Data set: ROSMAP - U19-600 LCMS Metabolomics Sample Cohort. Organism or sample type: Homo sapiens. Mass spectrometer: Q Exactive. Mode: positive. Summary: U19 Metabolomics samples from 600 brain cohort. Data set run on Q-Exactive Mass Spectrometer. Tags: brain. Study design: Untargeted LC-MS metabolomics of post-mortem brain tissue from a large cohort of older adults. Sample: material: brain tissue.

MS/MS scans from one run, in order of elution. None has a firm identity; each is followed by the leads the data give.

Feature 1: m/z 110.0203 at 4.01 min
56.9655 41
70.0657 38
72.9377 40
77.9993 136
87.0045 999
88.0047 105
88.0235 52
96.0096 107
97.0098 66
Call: Reads as magnesium adduct ion (MgC2H4N3O+). This scan alone may not settle the call. (p = 0.89)

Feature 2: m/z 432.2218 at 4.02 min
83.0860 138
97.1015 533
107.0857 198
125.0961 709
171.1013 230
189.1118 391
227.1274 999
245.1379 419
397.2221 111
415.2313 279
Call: C20H34NO9+; most likely C20H30O9 as [M+NH4]+. No structure assigned. This scan alone may not settle the call. (p = 0.91).
Assigned peaks: 83.0860 C6H11+ | 97.1015 C7H13+ | 107.0857 C8H11+ | 125.0961 C8H13O+ | 171.1013 C9H15O3+ | 189.1118 C9H17O4+ | 227.1274 C12H19O4+ | 245.1379 C12H21O5+

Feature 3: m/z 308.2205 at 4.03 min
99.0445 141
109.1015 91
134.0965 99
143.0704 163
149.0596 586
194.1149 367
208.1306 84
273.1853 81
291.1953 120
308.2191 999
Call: Losses from the precursor: NH3 to 291.1953, H2O + NH3 to 273.1853. Small ions: 143.0704 C7H11O3+, 134.0965 C9H12N+, 109.1015 C8H13+, 99.0445 C5H7O2+.

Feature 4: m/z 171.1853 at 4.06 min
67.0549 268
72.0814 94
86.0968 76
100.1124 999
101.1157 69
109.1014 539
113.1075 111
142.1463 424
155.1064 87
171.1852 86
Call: C10H23N2+; most likely C10H22N2 as [M+H]+. No structure assigned. (p = 0.84).
Assigned peaks: 67.0549 C5H7+ | 72.0814 C4H10N+ (loss of C6H13N) | 86.0968 C5H12N+ (loss of C5H11N) | 100.1124 C6H14N+ (loss of C4H9N) | 113.1075 C6H13N2+ (loss of C4H10) | 171.1852 precursor

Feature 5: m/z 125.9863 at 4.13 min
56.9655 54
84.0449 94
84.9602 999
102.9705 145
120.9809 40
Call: Reads as calcium adduct ion (CaC3H4NO2+). (p = 0.65)

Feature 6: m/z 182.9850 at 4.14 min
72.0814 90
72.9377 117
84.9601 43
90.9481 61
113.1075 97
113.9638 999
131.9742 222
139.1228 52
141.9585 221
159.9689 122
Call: Likely inorganic or metal-containing ion. (p = 0.80)

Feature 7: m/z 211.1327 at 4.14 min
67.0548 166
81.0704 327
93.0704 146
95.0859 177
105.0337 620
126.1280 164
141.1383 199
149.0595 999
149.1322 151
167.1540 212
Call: C12H19O3+; most likely C12H18O3 as [M+H]+. No structure assigned. (p = 0.82).
Assigned peaks: 67.0548 C5H7+ | 81.0704 C6H9+ | 93.0704 C7H9+ | 95.0859 C7H11+ | 105.0337 C7H5O+ | 149.0595 C9H9O2+ (loss of C3H10O) | 149.1322 C11H17+ (loss of CH2O3)

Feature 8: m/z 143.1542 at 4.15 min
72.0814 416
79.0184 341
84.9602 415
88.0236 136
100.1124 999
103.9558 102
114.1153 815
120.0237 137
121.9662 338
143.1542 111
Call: C8H19N2+; most likely C8H18N2 as [M+H]+. No structure assigned. (p = 0.73).
Assigned peaks: 72.0814 C4H10N+ (loss of C4H9N) | 100.1124 C6H14N+ (loss of C2H5N) | 143.1542 precursor

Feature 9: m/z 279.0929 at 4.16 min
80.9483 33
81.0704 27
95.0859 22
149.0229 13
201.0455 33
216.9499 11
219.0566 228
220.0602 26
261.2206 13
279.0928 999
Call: Tentative composition C18H16OP+.

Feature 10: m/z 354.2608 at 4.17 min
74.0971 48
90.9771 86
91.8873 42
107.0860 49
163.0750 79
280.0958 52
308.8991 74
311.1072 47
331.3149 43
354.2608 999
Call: Tentative composition C18H37NNaO4+. Another ion of the same compound would help confirm this.

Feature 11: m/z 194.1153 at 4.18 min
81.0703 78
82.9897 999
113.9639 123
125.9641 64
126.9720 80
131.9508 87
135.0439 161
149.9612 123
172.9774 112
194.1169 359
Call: Likely inorganic or metal-containing ion. This scan alone may not settle the call. (p = 0.78)

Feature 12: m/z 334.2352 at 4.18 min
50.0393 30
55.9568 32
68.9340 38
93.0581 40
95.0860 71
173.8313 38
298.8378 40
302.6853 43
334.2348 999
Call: Tentative composition C18H33NNaO3+. This scan alone may not settle the call.

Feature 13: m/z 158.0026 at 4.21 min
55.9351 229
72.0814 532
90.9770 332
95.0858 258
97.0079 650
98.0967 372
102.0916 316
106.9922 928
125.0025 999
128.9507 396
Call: Not annotated.

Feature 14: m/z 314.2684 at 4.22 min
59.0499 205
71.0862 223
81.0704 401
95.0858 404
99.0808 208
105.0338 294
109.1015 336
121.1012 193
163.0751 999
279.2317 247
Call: Ion formula C18H36NO3+; adduct and structure open. (p = 1.00).
Assigned peaks: 59.0499 C3H7O+ | 71.0862 C5H11+ | 81.0704 C6H9+ | 95.0858 C7H11+ | 99.0808 C6H11O+ | 105.0338 C7H5O+ | 109.1015 C8H13+ | 121.1012 C9H13+ | 279.2317 C18H31O2+ (loss of H2O + NH3)

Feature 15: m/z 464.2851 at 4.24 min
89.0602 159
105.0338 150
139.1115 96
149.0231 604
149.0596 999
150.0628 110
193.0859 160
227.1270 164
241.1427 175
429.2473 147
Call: Tentative composition C22H42NO9+.
Assigned peaks: 89.0602 C4H9O2+ | 105.0338 C7H5O+ | 139.1115 C9H15O+ | 149.0231 C8H5O3+ | 149.0596 C9H9O2+ | 193.0859 C11H13O3+

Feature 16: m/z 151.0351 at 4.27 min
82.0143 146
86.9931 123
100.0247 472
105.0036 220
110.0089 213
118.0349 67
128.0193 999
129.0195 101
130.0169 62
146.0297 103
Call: Reads as magnesium adduct ion (MgC5H7N2O2+). (p = 0.79)

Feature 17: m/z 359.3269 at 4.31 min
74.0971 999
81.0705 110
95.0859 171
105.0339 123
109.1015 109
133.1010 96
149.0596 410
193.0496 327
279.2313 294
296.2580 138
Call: Small ions: 133.1010 C10H13+, 109.1015 C8H13+, 95.0859 C7H11+.

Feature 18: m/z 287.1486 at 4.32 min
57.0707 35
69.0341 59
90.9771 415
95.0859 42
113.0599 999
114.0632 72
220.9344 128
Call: Likely C=C(C)C(=O)OCCOCCOCCOC(=O)C(=C)C (C14H22O6, [M+H]+). (p = 0.71).
Assigned peaks: 69.0341 C4H5O+ | 95.0859 C7H11+ | 113.0599 C6H9O2+
Ranked candidates for C14H22O6 [M+H]+: 71% C=C(C)C(=O)OCCOCCOCCOC(=O)C(=C)C | 29% other

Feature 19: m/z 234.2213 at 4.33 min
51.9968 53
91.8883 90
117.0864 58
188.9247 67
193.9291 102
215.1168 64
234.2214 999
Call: Tentative composition C16H28N+. This scan alone may not settle the call.

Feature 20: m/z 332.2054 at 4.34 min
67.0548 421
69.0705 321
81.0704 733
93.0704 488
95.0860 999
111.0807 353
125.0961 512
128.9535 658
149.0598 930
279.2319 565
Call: Small ions: 125.0961 C8H13O+, 111.0807 C7H11O+, 95.0860 C7H11+, 93.0704 C7H9+, 81.0704 C6H9+.

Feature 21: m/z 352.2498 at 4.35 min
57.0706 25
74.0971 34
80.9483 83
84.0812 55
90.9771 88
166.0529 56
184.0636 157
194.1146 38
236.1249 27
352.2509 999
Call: Small ions: 84.0812 C5H10N+.

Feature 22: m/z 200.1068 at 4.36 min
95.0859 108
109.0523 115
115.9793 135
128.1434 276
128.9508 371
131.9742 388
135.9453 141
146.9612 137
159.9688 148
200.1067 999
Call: Tentative composition C13H14NO+. The call may need more than this one scan. Some main peaks are unassigned, so the spectrum may be mixed.

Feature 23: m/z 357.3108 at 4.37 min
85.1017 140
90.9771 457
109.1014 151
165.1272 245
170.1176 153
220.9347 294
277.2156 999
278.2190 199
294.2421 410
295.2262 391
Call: Tentative composition C20H41N2O3+. Another ion of the same compound would help confirm this. Some main peaks are unassigned, so the spectrum may be mixed.

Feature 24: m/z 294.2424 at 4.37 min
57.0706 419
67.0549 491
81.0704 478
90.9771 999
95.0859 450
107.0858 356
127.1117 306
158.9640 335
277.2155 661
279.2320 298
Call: Ion formula C18H32NO2+; adduct and structure open. (p = 0.99).
Assigned peaks: 57.0706 C4H9+ | 67.0549 C5H7+ | 81.0704 C6H9+ | 95.0859 C7H11+ | 107.0858 C8H11+ | 127.1117 C8H15O+ | 277.2155 C18H29O2+ (loss of NH3)

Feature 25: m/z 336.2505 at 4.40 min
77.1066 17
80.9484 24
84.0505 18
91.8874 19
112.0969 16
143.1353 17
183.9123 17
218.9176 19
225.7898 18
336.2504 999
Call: Ion formula C18H35NNaO3+; adduct and structure open. This scan alone may not settle the call.

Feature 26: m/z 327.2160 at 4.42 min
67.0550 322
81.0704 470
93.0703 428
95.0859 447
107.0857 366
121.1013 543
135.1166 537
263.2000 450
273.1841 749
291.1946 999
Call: C18H31O5+; most likely C18H30O5 as [M+H]+. No structure assigned. (p = 0.84).
Assigned peaks: 67.0550 C5H7+ | 81.0704 C6H9+ | 93.0703 C7H9+ | 95.0859 C7H11+ | 107.0857 C8H11+ | 121.1013 C9H13+ | 135.1166 C10H15+ | 263.2000 C17H27O2+ (loss of CH2O2 + H2O)

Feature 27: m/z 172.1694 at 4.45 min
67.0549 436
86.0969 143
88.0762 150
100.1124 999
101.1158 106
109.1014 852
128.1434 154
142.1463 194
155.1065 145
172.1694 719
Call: C10H22NO+; most likely C10H21NO as [M+H]+. No structure assigned. (p = 0.81).
Assigned peaks: 67.0549 C5H7+ | 86.0969 C5H12N+ (loss of C5H10O) | 88.0762 C4H10NO+ (loss of C6H12) | 100.1124 C6H14N+ (loss of C4H8O) | 109.1014 C8H13+ (loss of C2H9NO) | 128.1434 C8H18N+ (loss of C2H4O) | 172.1694 precursor

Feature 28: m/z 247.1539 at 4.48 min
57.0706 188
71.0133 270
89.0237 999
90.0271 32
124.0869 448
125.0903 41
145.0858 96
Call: [M+H]+ of C12H22O5; best candidate, uncertain: dibutyl (s)-malate, CCCCOC(=O)CC(O)C(=O)OCCCC. Class: Hydroxy acids and derivatives. (p = 0.67).
Assigned peaks: 57.0706 C4H9+ | 71.0133 C3H3O2+ | 89.0237 C3H5O3+ | 145.0858 C7H13O3+
Ranked candidates for C12H22O5 [M+H]+: 67% dibutyl (s)-malate, CCCCOC(=O)CC(O)C(=O)OCCCC | 33% other

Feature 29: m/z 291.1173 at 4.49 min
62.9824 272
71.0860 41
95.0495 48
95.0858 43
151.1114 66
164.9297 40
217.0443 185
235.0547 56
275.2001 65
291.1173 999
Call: Losses from the precursor: C4H8 to 235.0547. Small ions: 95.0858 C7H11+, 95.0495 C6H7O+, 71.0860 C5H11+.

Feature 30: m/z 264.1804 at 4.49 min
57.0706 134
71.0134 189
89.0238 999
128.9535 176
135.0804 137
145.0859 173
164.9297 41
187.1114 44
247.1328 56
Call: Likely dibutyl (s)-malate, CCCCOC(=O)CC(O)C(=O)OCCCC (C12H22O5, [M+NH4]+). (p = 0.71).
Assigned peaks: 57.0706 C4H9+ | 71.0134 C3H3O2+ | 89.0238 C3H5O3+ | 135.0804 C9H11O+ | 145.0859 C7H13O3+
Ranked candidates for C12H22O5 [M+NH4]+: 71% dibutyl (s)-malate, CCCCOC(=O)CC(O)C(=O)OCCCC | 29% other

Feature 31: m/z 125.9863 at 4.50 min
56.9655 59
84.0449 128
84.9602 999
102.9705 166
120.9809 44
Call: Reads as calcium adduct ion (CaC3H4NO2+). (p = 0.65)

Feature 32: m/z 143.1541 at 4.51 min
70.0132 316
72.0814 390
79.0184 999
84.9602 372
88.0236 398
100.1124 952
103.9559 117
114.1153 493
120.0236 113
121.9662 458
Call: C8H19N2+; most likely C8H18N2 as [M+H]+. No structure assigned. Some main peaks are unassigned, so the spectrum may be mixed.

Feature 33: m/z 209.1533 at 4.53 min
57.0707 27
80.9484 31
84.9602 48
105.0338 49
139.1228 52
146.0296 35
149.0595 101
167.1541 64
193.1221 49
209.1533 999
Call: Tentative composition C13H21O2+. This scan alone may not settle the call.

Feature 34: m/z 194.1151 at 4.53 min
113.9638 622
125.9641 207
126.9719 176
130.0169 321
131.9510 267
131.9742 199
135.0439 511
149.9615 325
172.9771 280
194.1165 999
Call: Likely inorganic or metal-containing ion. This scan alone may not settle the call. (p = 0.78)
